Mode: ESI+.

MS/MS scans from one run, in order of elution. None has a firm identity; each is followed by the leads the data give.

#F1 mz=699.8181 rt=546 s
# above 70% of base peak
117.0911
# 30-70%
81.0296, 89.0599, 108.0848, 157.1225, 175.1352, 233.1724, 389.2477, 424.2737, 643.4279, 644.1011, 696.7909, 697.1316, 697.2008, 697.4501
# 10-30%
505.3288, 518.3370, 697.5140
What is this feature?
Small ions: 157.1225 C9H17O2+, 117.0911 C6H13O2+, 89.0599 C4H9O2+. Often a marker: 89.0599 (polyethylene glycol unit); isomers are possible.

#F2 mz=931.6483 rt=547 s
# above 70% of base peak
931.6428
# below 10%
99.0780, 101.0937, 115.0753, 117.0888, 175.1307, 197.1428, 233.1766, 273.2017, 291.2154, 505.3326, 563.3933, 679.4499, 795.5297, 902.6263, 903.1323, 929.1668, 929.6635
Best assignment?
Small ions: 115.0753 C6H11O2+.

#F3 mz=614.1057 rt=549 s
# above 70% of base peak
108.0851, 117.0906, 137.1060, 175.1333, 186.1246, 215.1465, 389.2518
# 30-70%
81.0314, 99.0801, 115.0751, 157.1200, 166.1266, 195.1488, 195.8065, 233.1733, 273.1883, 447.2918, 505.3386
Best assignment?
Small ions: 115.0751 C6H11O2+, 99.0801 C6H11O+.

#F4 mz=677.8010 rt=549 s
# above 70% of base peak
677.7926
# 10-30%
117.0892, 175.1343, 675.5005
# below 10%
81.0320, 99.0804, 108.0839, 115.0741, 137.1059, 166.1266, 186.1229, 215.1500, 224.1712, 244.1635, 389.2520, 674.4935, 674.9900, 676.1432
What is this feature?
Small ions: 99.0804 C6H11O+.

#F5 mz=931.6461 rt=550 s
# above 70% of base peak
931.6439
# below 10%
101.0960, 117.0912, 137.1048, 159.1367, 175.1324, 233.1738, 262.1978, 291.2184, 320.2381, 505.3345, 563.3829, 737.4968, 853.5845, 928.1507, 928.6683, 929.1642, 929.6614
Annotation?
Small ions: 117.0912 C6H13O2+, 101.0960 C6H13O+.

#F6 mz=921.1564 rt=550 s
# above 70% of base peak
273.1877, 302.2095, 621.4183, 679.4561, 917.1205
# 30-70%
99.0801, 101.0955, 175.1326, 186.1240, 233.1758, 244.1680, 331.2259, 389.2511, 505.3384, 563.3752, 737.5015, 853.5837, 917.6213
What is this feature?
Small ions: 99.0801 C6H11O+.

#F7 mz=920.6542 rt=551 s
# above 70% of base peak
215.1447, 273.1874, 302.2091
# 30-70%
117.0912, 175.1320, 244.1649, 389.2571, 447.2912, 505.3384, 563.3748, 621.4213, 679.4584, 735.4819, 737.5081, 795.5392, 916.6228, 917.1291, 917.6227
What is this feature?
Small ions: 117.0912 C6H13O2+.

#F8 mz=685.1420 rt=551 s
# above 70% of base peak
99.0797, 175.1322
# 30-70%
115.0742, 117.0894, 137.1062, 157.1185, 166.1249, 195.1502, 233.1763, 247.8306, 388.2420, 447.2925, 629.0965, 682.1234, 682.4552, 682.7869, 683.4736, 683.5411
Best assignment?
Unassigned.
